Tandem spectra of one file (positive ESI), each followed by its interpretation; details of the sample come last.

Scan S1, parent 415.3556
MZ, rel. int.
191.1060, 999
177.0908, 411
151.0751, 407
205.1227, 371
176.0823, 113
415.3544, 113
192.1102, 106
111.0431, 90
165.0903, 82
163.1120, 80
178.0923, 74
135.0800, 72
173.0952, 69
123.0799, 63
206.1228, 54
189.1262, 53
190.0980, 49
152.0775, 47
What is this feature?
Tentative composition C28H47O2+. Estimated probability 0.55. Observed at 1592 s.
Annotated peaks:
111.0431 C6H7O2+
123.0799 C8H11O+
135.0800 C9H11O+
151.0751 C9H11O2+
163.1120 C11H15O+
165.0903 C10H13O2+
173.0952 C12H13O+
176.0823 C11H12O2+•
177.0908 C11H13O2+
189.1262 C13H17O+
191.1060 C12H15O2+
205.1227 C13H17O2+
415.3544 C28H47O2+ precursor
Structure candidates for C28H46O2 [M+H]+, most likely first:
CC(=CCC1=CC(=O)C(C)=C(C)C1=O)CCCC(C)CCCC(C)CCCC(C)C: 16%
CC(C)=CCCC(C)CCCC(C)CCCC1(C)CCc2cc(O)c(C)c(C)c2O1: 8%
other: 76%

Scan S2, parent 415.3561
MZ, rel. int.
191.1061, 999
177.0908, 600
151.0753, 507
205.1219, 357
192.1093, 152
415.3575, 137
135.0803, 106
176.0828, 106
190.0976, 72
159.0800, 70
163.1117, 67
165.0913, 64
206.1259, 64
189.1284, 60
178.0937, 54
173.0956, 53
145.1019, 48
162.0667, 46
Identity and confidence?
Tentative composition C28H47O2+. Estimated probability 0.55. Observed at 1593 s.
Annotated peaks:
135.0803 C9H11O+
151.0753 C9H11O2+
159.0800 C11H11O+
163.1117 C11H15O+
165.0913 C10H13O2+
173.0956 C12H13O+
176.0828 C11H12O2+•
177.0908 C11H13O2+
191.1061 C12H15O2+
205.1219 C13H17O2+
415.3575 C28H47O2+ precursor
Structure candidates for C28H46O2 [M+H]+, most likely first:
CC(=CCC1=CC(=O)C(C)=C(C)C1=O)CCCC(C)CCCC(C)CCCC(C)C: 16%
CC(C)=CCCC(C)CCCC(C)CCCC1(C)CCc2cc(O)c(C)c(C)c2O1: 8%
other: 76%

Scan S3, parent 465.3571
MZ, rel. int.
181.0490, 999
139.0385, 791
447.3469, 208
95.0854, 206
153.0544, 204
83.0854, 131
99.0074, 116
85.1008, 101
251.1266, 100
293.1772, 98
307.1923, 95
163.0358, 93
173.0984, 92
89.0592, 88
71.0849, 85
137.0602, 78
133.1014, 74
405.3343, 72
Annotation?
Likely formula C28H48O5 ([M+H]+, ion C28H49O5+). Estimated probability 0.75. Observed at 1593 s.
Annotated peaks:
71.0849 C5H11+
83.0854 C6H11+
85.1008 C6H13+
95.0854 C7H11+
99.0074 C4H3O3+
133.1014 C10H13+
137.0602 C8H9O2+
139.0385 C7H7O3+
153.0544 C8H9O3+
181.0490 C9H9O4+
251.1266 C14H19O4+
405.3343 C26H45O3+
447.3469 C28H47O4+

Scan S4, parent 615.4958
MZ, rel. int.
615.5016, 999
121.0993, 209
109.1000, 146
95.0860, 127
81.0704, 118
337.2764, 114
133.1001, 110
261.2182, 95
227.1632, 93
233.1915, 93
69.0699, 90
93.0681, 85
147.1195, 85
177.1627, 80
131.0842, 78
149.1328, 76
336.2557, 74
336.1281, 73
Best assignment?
By mass alone: 149.1328 C11H17+, 95.0860 C7H11+, 81.0704 C6H9+, 69.0699 C5H9+. Observed at 1593 s.

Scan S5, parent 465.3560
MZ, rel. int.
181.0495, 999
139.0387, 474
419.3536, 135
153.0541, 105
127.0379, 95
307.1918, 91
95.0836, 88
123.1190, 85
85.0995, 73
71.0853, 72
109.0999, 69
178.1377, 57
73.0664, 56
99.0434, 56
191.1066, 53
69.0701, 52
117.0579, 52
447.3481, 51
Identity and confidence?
Likely formula C28H48O5 ([M+H]+, ion C28H49O5+). Estimated probability 0.76. Observed at 1594 s.
Annotated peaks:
69.0701 C5H9+
71.0853 C5H11+
99.0434 C5H7O2+
127.0379 C6H7O3+
139.0387 C7H7O3+
153.0541 C8H9O3+
181.0495 C9H9O4+
191.1066 C12H15O2+

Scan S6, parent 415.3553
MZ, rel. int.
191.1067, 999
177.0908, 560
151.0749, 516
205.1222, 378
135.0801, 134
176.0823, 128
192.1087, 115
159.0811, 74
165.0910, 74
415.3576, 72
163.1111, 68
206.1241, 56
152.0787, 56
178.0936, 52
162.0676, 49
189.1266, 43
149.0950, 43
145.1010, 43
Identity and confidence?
Tentative composition C28H47O2+. Estimated probability 0.55. Observed at 1594 s.
Annotated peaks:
135.0801 C9H11O+
145.1010 C11H13+
149.0950 C10H13O+
151.0749 C9H11O2+
163.1111 C11H15O+
165.0910 C10H13O2+
176.0823 C11H12O2+•
177.0908 C11H13O2+
189.1266 C13H17O+
191.1067 C12H15O2+
205.1222 C13H17O2+
415.3576 C28H47O2+ precursor
Structure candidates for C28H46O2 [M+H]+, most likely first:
CC(=CCC1=CC(=O)C(C)=C(C)C1=O)CCCC(C)CCCC(C)CCCC(C)C: 16%
CC(C)=CCCC(C)CCCC(C)CCCC1(C)CCc2cc(O)c(C)c(C)c2O1: 8%
other: 76%

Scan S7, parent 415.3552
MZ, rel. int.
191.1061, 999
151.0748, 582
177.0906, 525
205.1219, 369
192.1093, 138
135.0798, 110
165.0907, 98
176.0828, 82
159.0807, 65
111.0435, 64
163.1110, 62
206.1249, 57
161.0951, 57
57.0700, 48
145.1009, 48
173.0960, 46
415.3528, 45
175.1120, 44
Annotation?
Tentative composition C28H47O2+. Estimated probability 0.55. Observed at 1595 s.
Annotated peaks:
57.0700 C4H9+
111.0435 C6H7O2+
135.0798 C9H11O+
145.1009 C11H13+
151.0748 C9H11O2+
159.0807 C11H11O+
161.0951 C11H13O+
163.1110 C11H15O+
165.0907 C10H13O2+
173.0960 C12H13O+
175.1120 C12H15O+
177.0906 C11H13O2+
191.1061 C12H15O2+
205.1219 C13H17O2+
415.3528 C28H47O2+ precursor
Structure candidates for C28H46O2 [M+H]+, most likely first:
CC(=CCC1=CC(=O)C(C)=C(C)C1=O)CCCC(C)CCCC(C)CCCC(C)C: 16%
CC(C)=CCCC(C)CCCC(C)CCCC1(C)CCc2cc(O)c(C)c(C)c2O1: 8%
other: 76%

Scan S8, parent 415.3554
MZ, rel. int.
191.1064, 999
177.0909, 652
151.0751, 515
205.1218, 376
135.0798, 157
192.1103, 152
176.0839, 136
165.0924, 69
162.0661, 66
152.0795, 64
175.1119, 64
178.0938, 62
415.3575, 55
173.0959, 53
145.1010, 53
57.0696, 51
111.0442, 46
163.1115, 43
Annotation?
Tentative composition C28H47O2+. Estimated probability 0.55. Observed at 1595 s.
Annotated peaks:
57.0696 C4H9+
111.0442 C6H7O2+
135.0798 C9H11O+
145.1010 C11H13+
151.0751 C9H11O2+
163.1115 C11H15O+
173.0959 C12H13O+
175.1119 C12H15O+
177.0909 C11H13O2+
191.1064 C12H15O2+
205.1218 C13H17O2+
415.3575 C28H47O2+ precursor
Structure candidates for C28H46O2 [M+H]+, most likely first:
CC(=CCC1=CC(=O)C(C)=C(C)C1=O)CCCC(C)CCCC(C)CCCC(C)C: 16%
CC(C)=CCCC(C)CCCC(C)CCCC1(C)CCc2cc(O)c(C)c(C)c2O1: 8%
other: 76%

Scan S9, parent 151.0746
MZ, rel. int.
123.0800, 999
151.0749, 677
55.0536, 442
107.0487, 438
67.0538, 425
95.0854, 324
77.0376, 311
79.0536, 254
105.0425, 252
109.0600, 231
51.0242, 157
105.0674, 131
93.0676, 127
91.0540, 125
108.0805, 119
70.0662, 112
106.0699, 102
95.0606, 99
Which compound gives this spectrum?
Losses from the precursor: CO to 123.0800, C2H4O2 to 91.0540. By mass alone: 123.0800 C8H11O+, 107.0487 C7H7O+, 95.0854 C7H11+, 95.0606 C5H7N2+, 91.0540 C7H7+, 79.0536 C6H7+, 67.0538 C5H7+, 55.0536 C4H7+. Observed at 1596 s.

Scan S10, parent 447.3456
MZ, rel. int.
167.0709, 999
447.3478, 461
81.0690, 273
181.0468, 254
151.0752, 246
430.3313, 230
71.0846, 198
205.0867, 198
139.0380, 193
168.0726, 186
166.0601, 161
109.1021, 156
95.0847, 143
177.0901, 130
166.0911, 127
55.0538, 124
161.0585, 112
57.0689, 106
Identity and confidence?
Tentative composition C28H47O4+. Observed at 1598 s.

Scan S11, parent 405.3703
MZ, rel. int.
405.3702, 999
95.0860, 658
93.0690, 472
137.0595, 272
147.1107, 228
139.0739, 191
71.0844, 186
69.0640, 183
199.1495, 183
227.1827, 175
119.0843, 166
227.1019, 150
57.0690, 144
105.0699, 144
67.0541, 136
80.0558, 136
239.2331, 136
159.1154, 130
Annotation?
Tentative composition C27H49O2+. Observed at 1598 s.

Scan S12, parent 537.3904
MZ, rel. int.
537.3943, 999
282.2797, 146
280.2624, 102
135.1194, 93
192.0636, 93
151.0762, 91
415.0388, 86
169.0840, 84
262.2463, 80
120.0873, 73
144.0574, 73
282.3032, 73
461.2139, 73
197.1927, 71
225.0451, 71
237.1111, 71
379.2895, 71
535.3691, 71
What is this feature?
Tentative composition C35H53O4+. This scan alone may not settle the call. Observed at 1598 s.

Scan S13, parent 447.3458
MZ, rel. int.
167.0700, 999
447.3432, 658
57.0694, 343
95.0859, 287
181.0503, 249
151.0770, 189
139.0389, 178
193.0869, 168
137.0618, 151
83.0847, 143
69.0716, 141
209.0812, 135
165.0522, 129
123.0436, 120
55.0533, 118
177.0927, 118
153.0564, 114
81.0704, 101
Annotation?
Tentative composition C28H47O4+. Estimated probability 0.83. Observed at 1599 s.
Annotated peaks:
55.0533 C4H7+
57.0694 C4H9+
81.0704 C6H9+
83.0847 C6H11+
95.0859 C7H11+
123.0436 C7H7O2+
139.0389 C7H7O3+
167.0700 C9H11O3+
209.0812 C11H13O4+
447.3432 C28H47O4+ precursor

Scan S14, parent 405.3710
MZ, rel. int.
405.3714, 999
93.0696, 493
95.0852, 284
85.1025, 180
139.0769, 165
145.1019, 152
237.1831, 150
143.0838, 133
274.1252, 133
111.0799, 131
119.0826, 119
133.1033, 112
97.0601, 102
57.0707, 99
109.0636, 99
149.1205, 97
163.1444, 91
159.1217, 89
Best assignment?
Tentative composition C27H49O2+. Observed at 1599 s.

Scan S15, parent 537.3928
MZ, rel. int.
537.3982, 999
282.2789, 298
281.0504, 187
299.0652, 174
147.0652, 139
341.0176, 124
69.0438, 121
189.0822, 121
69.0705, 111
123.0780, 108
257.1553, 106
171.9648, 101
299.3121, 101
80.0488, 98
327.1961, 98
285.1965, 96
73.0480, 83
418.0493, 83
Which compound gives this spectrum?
By mass alone: 80.0488 C5H6N+, 69.0438 C3H5N2+. Observed at 1599 s.

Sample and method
Species: Nepenthes x ventrata
Instrument: Bruker Daltonics maXis series
Sample metadata: extract: polar (methanol buffer); time: 72 h; treatment: fed Drosophila melanogaster; material: leaf blade; method: concentrated injection, positive mode
Study: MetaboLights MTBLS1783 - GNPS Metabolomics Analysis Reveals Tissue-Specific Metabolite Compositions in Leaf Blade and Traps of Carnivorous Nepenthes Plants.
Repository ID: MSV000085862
